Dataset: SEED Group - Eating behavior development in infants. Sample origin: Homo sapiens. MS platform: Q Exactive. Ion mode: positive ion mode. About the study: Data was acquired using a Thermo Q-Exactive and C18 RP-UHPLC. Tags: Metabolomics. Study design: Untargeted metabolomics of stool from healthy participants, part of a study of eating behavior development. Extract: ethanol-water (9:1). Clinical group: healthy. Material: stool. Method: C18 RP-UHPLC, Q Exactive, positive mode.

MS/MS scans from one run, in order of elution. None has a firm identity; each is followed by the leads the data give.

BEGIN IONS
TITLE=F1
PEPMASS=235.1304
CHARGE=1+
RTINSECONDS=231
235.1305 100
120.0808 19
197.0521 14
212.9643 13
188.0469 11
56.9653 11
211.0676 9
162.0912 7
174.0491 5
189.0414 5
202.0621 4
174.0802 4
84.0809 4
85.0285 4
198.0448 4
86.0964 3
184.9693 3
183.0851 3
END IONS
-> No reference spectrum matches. No formula scored well. Small ions: 86.0964 C5H12N+, 85.0285 C4H5O2+, 84.0809 C5H10N+.

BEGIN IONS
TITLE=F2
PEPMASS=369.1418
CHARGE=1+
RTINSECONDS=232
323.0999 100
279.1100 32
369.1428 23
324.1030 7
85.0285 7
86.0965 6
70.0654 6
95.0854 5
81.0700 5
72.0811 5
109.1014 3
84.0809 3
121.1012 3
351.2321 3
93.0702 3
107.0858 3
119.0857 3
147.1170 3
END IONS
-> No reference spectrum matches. Ranked ion formulas (unconfirmed): C18H20F3N2O3+ 0.08. Mass differences fit C2H6O to 323.0999. Small ions: 95.0854 C7H11+, 86.0965 C5H12N+, 85.0285 C4H5O2+, 70.0654 C4H8N+.

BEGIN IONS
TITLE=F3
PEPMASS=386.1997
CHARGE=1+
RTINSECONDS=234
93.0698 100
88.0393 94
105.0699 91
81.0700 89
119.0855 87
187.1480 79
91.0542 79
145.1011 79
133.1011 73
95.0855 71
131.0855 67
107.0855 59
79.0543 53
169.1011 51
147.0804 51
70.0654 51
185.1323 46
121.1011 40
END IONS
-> Ion C19H32NO5S+, likely [M+H]+ of C19H31NO5S; structure open.
Chance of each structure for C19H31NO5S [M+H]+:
CC1CCCC=CC2CCCC2C(O)C(SCC(N)C(=O)O)CC(=O)O1 (in silico), p=0.15
not listed, p=0.85
Assigned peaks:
187.1480 C14H19+
185.1323 C14H17+
169.1011 C13H13+
147.0804 C10H11O+
145.1011 C11H13+
133.1011 C10H13+
131.0855 C10H11+
119.0855 C9H11+
107.0855 C8H11+
105.0699 C8H9+
95.0855 C7H11+
93.0698 C7H9+
91.0542 C7H7+
88.0393 C3H6NO2+
81.0700 C6H9+
79.0543 C6H7+
70.0654 C4H8N+

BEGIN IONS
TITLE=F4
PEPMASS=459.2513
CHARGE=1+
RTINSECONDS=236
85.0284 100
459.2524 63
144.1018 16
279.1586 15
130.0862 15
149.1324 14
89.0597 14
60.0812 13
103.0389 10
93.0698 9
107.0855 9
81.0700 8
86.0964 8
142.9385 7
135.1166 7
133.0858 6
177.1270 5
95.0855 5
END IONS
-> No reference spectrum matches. Ranked ion formulas (unconfirmed): C22H39N2O6S+ 0.17. Small ions: 149.1324 C11H17+, 144.1018 C7H14NO2+, 135.1166 C10H15+, 133.0858 C6H13O3+, 130.0862 C6H12NO2+, 107.0855 C8H11+, 103.0389 C4H7O3+, 95.0855 C7H11+, 93.0698 C7H9+, 89.0597 C4H9O2+, 86.0964 C5H12N+, 85.0284 C4H5O2+, 81.0700 C6H9+, 60.0812 C3H10N+.

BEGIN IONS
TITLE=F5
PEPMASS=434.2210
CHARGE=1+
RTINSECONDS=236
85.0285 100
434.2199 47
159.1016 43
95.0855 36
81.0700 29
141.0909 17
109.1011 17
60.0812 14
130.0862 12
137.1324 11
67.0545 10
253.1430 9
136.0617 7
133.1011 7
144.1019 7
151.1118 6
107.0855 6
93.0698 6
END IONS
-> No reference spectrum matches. Ranked ion formulas (unconfirmed): C20H36NO7S+ 0.20. Small ions: 159.1016 C8H15O3+, 151.1118 C10H15O+, 144.1019 C7H14NO2+, 141.0909 C8H13O2+, 137.1324 C10H17+, 136.0617 C5H6N5+, 133.1011 C10H13+, 130.0862 C6H12NO2+, 109.1011 C8H13+, 107.0855 C8H11+, 95.0855 C7H11+, 93.0698 C7H9+, 85.0285 C4H5O2+, 81.0700 C6H9+, 67.0545 C5H7+, 60.0812 C3H10N+.

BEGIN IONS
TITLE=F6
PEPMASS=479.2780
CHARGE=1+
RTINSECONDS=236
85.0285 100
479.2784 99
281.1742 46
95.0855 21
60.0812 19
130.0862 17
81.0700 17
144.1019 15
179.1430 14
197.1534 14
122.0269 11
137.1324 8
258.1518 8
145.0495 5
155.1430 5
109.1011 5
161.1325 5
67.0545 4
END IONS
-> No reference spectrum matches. Ranked ion formulas (unconfirmed): C22H43N2O7S+ 0.14. Small ions: 145.0495 C6H9O4+, 144.1019 C7H14NO2+, 137.1324 C10H17+, 130.0862 C6H12NO2+, 95.0855 C7H11+, 85.0285 C4H5O2+, 81.0700 C6H9+, 60.0812 C3H10N+.

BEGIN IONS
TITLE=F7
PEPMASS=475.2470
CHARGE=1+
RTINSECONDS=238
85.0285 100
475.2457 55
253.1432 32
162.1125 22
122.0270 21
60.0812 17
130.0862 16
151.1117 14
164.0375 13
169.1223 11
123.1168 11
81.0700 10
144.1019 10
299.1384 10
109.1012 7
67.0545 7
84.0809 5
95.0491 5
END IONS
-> Ion C22H39N2O7S+, likely [M+H]+ of C22H38N2O7S; structure open.
Chance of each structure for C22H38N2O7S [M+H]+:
CCCCCC=CC(CC(=O)OC(CC(=O)[O-])C[N+](C)(C)C)SCC(NC(C)=O)C(=O)O (in silico), p=0.15
not listed, p=0.85
Assigned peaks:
475.2457 C22H39N2O7S+ precursor
253.1432 C14H21O4+
169.1223 C10H17O2+
164.0375 C5H10NO3S+
162.1125 C7H16NO3+
151.1117 C10H15O+
144.1019 C7H14NO2+
130.0862 C6H12NO2+
123.1168 C9H15+
122.0270 C3H8NO2S+
109.1012 C8H13+
95.0491 C6H7O+
85.0285 C4H5O2+
84.0809 C5H10N+
81.0700 C6H9+
67.0545 C5H7+
60.0812 C3H10N+

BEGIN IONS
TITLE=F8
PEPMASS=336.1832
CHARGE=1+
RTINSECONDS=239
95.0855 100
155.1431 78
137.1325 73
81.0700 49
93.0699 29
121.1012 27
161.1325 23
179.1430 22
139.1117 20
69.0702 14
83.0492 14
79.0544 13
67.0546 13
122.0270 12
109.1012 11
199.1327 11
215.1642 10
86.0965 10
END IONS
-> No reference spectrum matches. Ranked ion formulas (unconfirmed): C15H30NO5S+ 0.69; C18H27ClN3O+ 0.31. Assuming C15H30NO5S+: fragments: 215.1642 C12H23O3+, 199.1327 C11H19O3+, 179.1430 C12H19O+, 161.1325 C12H17+, 155.1431 C10H19O+, 139.1117 C9H15O+, 137.1325 C10H17+, 122.0270 C3H8NO2S+, 109.1012 C8H13+, 95.0855 C7H11+, 93.0699 C7H9+, 86.0965 C5H12N+, 83.0492 C5H7O+, 81.0700 C6H9+, 79.0544 C6H7+, 69.0702 C5H9+, 67.0546 C5H7+.

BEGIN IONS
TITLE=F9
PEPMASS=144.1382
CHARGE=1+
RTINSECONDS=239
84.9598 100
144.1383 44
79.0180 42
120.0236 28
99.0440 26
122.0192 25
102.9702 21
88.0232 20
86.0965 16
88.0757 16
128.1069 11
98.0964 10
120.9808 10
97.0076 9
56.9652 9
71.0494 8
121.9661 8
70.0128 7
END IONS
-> Ion C8H18NO+, likely [M+H]+ of C8H17NO; structure open. Much of the strong signal is not assigned to this ion.

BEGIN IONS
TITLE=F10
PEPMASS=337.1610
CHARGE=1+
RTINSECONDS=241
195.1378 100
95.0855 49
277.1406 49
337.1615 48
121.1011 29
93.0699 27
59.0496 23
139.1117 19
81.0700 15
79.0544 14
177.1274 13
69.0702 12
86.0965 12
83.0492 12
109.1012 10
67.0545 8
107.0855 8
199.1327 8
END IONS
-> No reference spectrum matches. Ranked ion formulas (unconfirmed): C14H29N2O3S2+ 0.12. Mass differences fit C2H4O2 to 277.1406. Small ions: 139.1117 C9H15O+, 109.1012 C8H13+, 107.0855 C8H11+, 95.0855 C7H11+, 93.0699 C7H9+, 86.0965 C5H12N+, 83.0492 C5H7O+, 81.0700 C6H9+, 79.0544 C6H7+, 69.0702 C5H9+, 67.0545 C5H7+, 59.0496 C3H7O+.

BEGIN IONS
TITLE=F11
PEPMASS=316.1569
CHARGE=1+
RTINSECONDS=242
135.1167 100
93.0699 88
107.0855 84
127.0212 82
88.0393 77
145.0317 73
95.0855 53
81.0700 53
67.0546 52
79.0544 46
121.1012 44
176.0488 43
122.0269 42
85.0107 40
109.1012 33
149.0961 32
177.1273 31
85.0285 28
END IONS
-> Ion formula probably C15H26NO4S+. This scan alone may not settle the call.
Assigned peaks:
177.1273 C12H17O+
149.0961 C10H13O+
145.0317 C6H9O2S+
135.1167 C10H15+
127.0212 C6H7OS+
122.0269 C3H8NO2S+
109.1012 C8H13+
107.0855 C8H11+
95.0855 C7H11+
93.0699 C7H9+
88.0393 C3H6NO2+
85.0285 C4H5O2+
85.0107 C4H5S+
81.0700 C6H9+
79.0544 C6H7+
67.0546 C5H7+

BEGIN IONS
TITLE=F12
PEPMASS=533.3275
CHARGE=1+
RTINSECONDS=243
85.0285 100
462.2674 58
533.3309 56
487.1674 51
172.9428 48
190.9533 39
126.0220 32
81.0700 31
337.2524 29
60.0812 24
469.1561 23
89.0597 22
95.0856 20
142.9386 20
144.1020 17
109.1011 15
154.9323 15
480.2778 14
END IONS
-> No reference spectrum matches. No formula scored well. Small ions: 144.1020 C7H14NO2+, 109.1011 C8H13+, 95.0856 C7H11+, 89.0597 C4H9O2+, 85.0285 C4H5O2+, 81.0700 C6H9+, 60.0812 C3H10N+.

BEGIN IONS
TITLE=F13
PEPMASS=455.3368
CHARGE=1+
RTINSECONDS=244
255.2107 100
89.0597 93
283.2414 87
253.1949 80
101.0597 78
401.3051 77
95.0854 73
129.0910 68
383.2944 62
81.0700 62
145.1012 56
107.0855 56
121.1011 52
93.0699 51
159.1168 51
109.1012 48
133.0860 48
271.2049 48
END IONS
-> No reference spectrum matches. No formula scored well. Mass differences fit 3 H2O to 401.3051. Small ions: 159.1168 C12H15+, 145.1012 C11H13+, 133.0860 C6H13O3+, 129.0910 C7H13O2+, 109.1012 C8H13+, 107.0855 C8H11+, 101.0597 C5H9O2+, 95.0854 C7H11+, 93.0699 C7H9+, 89.0597 C4H9O2+, 81.0700 C6H9+.

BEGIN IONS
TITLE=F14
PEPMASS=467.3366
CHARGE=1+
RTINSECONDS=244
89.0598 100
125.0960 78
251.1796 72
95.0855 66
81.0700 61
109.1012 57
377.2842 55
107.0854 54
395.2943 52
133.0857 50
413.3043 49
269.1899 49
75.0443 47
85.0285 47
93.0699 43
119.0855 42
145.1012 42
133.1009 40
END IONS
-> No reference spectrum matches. No formula scored well. Mass differences fit 3 H2O to 413.3043. Small ions: 145.1012 C11H13+, 133.1009 C10H13+, 133.0857 C6H13O3+, 125.0960 C8H13O+, 119.0855 C9H11+, 109.1012 C8H13+, 107.0854 C8H11+, 95.0855 C7H11+, 93.0699 C7H9+, 89.0598 C4H9O2+, 85.0285 C4H5O2+, 81.0700 C6H9+, 75.0443 C3H7O2+.

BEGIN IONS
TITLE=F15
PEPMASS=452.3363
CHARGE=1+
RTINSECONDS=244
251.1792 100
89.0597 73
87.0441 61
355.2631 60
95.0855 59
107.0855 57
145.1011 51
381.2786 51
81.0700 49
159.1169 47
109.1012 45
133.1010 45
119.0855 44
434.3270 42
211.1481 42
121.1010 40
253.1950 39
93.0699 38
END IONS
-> The ion is C26H46NO5+. Class: Steroids and steroid derivatives.
Chance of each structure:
CC(CC=CCC(=O)O)C1CCC2C3C(O)CC4CC(O)CCC4(C)C3CC(O)C12C as [M+NH4]+, p=0.07
CC(CCC(=O)OCCN)C1CCC2C3C(O)CC4CC(O)CCC4(C)C3CC(O)C12C as [M+H]+, p=0.06
CC(C(=O)OCC(C)(C)N)C1CCC2C3C(O)CC4CC(O)CCC4(C)C3CC(O)C12C as [M+H]+, p=0.05
not listed, p=0.82
Assigned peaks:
434.3270 C26H44NO4+ (loss of H2O)
381.2786 C26H37O2+ (loss of H9NO3)
355.2631 C24H35O2+ (loss of C2H11NO3)
211.1481 C16H19+
159.1169 C12H15+
145.1011 C11H13+
133.1010 C10H13+
119.0855 C9H11+
109.1012 C8H13+
107.0855 C8H11+
95.0855 C7H11+
93.0699 C7H9+
87.0441 C4H7O2+
81.0700 C6H9+

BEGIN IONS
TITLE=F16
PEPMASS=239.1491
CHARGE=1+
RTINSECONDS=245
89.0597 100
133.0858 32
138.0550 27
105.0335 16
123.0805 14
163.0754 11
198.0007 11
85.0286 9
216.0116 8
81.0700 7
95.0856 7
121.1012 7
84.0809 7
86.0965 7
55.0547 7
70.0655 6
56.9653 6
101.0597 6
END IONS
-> [M+H]+ of C10H22O6; best candidate, uncertain: pentaethylene glycol, OCCOCCOCCOCCOCCO. Class: Organooxygen compounds. This scan alone may not settle the call.
Chance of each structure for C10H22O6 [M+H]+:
pentaethylene glycol, OCCOCCOCCOCCOCCO, p=0.59
not listed, p=0.41
Assigned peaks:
133.0858 C6H13O3+
123.0805 C8H11O+
105.0335 C7H5O+
101.0597 C5H9O2+
95.0856 C7H11+
89.0597 C4H9O2+
85.0286 C4H5O2+
81.0700 C6H9+
55.0547 C4H7+

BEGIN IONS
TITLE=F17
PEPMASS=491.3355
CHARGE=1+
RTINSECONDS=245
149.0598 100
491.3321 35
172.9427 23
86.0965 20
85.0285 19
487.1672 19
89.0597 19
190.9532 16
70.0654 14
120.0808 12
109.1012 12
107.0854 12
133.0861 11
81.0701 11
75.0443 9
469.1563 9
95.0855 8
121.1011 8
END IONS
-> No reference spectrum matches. No formula scored well. Small ions: 133.0861 C6H13O3+, 120.0808 C8H10N+, 109.1012 C8H13+, 107.0854 C8H11+, 95.0855 C7H11+, 89.0597 C4H9O2+, 86.0965 C5H12N+, 85.0285 C4H5O2+, 81.0701 C6H9+, 75.0443 C3H7O2+, 70.0654 C4H8N+.

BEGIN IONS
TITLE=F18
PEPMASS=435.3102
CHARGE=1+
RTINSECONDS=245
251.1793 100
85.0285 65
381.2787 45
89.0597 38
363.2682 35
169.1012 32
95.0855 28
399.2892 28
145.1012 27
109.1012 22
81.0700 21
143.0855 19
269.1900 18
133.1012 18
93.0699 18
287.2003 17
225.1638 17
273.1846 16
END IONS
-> Ion formula probably C26H43O5+.
Assigned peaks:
399.2892 C26H39O3+ (loss of 2 H2O)
381.2787 C26H37O2+ (loss of 3 H2O)
363.2682 C26H35O+ (loss of H8O4)
287.2003 C19H27O2+
273.1846 C18H25O2+
225.1638 C17H21+
169.1012 C13H13+
145.1012 C11H13+
143.0855 C11H11+
133.1012 C10H13+
109.1012 C8H13+
95.0855 C7H11+
93.0699 C7H9+
85.0285 C4H5O2+
81.0700 C6H9+

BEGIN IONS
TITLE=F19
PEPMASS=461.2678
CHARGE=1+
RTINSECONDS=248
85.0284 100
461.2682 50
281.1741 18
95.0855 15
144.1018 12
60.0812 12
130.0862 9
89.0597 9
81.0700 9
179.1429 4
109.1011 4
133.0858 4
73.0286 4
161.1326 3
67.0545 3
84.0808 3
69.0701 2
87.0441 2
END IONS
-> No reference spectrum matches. Ranked ion formulas (unconfirmed): C22H41N2O6S+ 0.56. Assuming C22H41N2O6S+: peaks explained: 281.1741 C16H25O4+, 179.1429 C12H19O+, 144.1018 C7H14NO2+, 130.0862 C6H12NO2+, 109.1011 C8H13+, 95.0855 C7H11+, 85.0284 C4H5O2+, 81.0700 C6H9+, 60.0812 C3H10N+.

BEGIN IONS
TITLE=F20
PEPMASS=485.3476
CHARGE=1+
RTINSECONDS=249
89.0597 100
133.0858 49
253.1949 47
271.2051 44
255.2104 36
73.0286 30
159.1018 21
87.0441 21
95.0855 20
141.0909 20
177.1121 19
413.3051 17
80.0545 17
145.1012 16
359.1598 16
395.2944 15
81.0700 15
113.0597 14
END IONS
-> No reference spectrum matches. Ranked ion formulas (unconfirmed): C27H49O7+ 0.39. Small ions: 159.1018 C8H15O3+, 145.1012 C11H13+, 141.0909 C8H13O2+, 133.0858 C6H13O3+, 113.0597 C6H9O2+, 95.0855 C7H11+, 89.0597 C4H9O2+, 87.0441 C4H7O2+, 81.0700 C6H9+, 73.0286 C3H5O2+.

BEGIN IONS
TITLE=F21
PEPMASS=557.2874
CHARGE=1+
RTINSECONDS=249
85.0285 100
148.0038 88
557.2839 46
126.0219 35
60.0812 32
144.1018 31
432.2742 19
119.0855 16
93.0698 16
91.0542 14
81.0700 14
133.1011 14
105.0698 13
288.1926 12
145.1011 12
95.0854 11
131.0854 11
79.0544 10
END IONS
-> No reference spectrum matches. No formula scored well. Small ions: 145.1011 C11H13+, 144.1018 C7H14NO2+, 133.1011 C10H13+, 131.0854 C10H11+, 119.0855 C9H11+, 105.0698 C8H9+, 95.0854 C7H11+, 93.0698 C7H9+, 91.0542 C7H7+, 85.0285 C4H5O2+, 81.0700 C6H9+, 79.0544 C6H7+, 60.0812 C3H10N+.

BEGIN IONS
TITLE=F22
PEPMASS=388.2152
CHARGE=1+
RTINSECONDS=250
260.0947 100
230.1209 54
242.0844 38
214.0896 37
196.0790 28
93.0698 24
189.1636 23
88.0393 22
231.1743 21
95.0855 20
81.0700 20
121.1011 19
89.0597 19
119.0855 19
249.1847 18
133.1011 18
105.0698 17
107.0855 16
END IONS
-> Ion formula probably C19H34NO5S+. This scan alone may not settle the call.
Assigned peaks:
260.0947 C11H18NO4S+
249.1847 C16H25O2+
242.0844 C11H16NO3S+
231.1743 C16H23O+
230.1209 C11H20NO2S+
214.0896 C10H16NO2S+
196.0790 C10H14NOS+
189.1636 C14H21+
133.1011 C10H13+
119.0855 C9H11+
107.0855 C8H11+
105.0698 C8H9+
95.0855 C7H11+
93.0698 C7H9+
88.0393 C3H6NO2+
81.0700 C6H9+

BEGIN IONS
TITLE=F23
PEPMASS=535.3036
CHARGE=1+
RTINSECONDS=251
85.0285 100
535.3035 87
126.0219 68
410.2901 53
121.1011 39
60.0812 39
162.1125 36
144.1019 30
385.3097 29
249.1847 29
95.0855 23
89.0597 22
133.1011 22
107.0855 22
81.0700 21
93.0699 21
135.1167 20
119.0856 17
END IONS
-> Ion C25H47N2O8S+, likely [M+H]+ of C25H46N2O8S; structure open.
Chance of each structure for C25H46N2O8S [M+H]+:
C[N+](C)(C)CC(CC(=O)[O-])OC(=O)CCCCCCCC=CCCCCCC(=O)NCCS(=O)(=O)O (in silico), p=0.18
not listed, p=0.82
Assigned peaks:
535.3035 C25H47N2O8S+ precursor
410.2901 C23H40NO5+
249.1847 C16H25O2+
162.1125 C7H16NO3+
144.1019 C7H14NO2+
135.1167 C10H15+
133.1011 C10H13+
126.0219 C2H8NO3S+
119.0856 C9H11+
107.0855 C8H11+
95.0855 C7H11+
93.0699 C7H9+
89.0597 C4H9O2+
85.0285 C4H5O2+
81.0700 C6H9+
60.0812 C3H10N+

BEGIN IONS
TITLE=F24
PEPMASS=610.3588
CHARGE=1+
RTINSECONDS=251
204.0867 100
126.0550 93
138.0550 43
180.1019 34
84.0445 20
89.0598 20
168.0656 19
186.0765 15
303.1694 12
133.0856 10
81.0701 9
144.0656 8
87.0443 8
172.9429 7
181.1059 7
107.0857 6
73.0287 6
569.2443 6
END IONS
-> Ion formula probably C32H52NO10+.
Assigned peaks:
204.0867 C8H14NO5+
186.0765 C8H12NO4+
180.1019 C10H14NO2+
168.0656 C8H10NO3+
144.0656 C6H10NO3+
138.0550 C7H8NO2+
133.0856 C6H13O3+
126.0550 C6H8NO2+
107.0857 C8H11+
89.0598 C4H9O2+
87.0443 C4H7O2+
84.0445 C4H6NO+
81.0701 C6H9+
73.0287 C3H5O2+

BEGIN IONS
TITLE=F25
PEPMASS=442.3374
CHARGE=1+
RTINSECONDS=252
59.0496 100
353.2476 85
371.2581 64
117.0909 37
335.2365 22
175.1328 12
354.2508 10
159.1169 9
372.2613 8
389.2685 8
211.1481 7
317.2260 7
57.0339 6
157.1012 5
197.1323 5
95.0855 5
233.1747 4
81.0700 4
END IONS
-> The ion is C21H48NO8+. Another ion of the same compound would help confirm this. Much of the strong signal is not assigned to this ion.
